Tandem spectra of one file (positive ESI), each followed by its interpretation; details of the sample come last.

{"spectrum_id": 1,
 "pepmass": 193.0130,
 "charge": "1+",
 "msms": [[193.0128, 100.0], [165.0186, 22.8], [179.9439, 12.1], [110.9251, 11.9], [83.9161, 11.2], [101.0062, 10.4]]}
Ion C9H5O5+, likely [M+H]+ of C9H4O5; structure open. Observed at 10.1 min.

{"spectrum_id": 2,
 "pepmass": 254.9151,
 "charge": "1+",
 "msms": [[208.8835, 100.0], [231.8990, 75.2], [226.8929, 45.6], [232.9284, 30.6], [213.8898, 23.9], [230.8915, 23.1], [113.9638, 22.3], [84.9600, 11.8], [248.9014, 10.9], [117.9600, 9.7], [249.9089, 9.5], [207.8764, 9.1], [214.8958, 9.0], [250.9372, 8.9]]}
Reads as inorganic or metal-containing ion. (p = 0.80). Observed at 11.9 min.

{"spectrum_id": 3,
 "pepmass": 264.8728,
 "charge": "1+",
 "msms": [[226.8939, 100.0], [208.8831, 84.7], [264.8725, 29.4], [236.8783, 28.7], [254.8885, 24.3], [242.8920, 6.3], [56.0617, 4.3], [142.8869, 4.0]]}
Reads as inorganic or metal-containing ion. (p = 0.80). Observed at 11.9 min.

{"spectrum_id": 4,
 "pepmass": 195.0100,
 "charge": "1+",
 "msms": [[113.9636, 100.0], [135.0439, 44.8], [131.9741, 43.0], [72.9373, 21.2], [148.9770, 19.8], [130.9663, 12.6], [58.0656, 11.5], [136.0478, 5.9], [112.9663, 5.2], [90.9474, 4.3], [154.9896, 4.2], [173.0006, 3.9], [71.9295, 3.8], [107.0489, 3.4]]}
Reads as inorganic or metal-containing ion. (p = 0.80). Observed at 8.7 min.

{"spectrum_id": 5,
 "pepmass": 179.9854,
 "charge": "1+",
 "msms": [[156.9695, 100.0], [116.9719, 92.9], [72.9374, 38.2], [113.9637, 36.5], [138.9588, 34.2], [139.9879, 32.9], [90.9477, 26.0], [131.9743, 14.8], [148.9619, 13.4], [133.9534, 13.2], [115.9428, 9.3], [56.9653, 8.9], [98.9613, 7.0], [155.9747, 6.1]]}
Probably not a sample metabolite as such: iron adduct ion, FeC5H6N3O+. (p = 0.97). Observed at 11.9 min.

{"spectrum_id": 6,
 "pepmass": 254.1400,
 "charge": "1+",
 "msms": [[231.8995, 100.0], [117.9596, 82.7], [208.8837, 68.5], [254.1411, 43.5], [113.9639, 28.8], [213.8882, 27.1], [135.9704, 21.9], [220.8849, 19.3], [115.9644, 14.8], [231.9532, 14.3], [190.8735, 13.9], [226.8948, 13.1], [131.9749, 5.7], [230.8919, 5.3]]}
Best ion formula, uncertain: C14H16N5+. Another ion of the same compound would help confirm this. Some main peaks are unassigned, so the spectrum may be mixed. Observed at 11.9 min.

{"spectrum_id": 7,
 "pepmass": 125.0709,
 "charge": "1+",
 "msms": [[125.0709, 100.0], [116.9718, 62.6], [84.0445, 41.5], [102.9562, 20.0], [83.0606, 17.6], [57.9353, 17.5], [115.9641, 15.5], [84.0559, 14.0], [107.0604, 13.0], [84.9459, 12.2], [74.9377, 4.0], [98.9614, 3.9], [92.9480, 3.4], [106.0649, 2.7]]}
The ion is C6H9N2O+. Observed at 9.0 min.

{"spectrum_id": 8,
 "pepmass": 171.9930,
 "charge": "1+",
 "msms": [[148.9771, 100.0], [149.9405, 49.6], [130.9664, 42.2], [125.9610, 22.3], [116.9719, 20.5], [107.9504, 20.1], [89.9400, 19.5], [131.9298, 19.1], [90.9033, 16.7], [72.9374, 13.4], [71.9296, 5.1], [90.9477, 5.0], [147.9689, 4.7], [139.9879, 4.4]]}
Reads as inorganic or metal-containing ion. (p = 0.80). Observed at 11.9 min.

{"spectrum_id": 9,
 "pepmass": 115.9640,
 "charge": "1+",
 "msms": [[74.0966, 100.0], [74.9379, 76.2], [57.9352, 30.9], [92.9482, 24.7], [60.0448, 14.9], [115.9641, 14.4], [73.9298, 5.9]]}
Reads as inorganic or metal-containing ion. (p = 0.80). Observed at 9.6 min.

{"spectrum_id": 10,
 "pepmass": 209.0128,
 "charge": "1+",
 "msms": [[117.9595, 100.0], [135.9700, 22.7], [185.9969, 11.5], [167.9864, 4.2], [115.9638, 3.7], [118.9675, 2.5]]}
Reads as inorganic or metal-containing ion. (p = 0.80). Observed at 9.0 min.

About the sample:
Sample origin: Rattus norvegicus
Mass spectrometer: Q Exactive
Study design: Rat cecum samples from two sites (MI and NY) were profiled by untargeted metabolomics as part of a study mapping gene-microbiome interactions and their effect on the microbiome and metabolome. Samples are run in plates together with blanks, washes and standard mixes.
Sample: method: C18 reverse phase, positive mode, Q Exactive; extract: 50% MeOH; material: cecum; setting: site MI
Dataset: CMI - SEED - Cecum Metabolomics
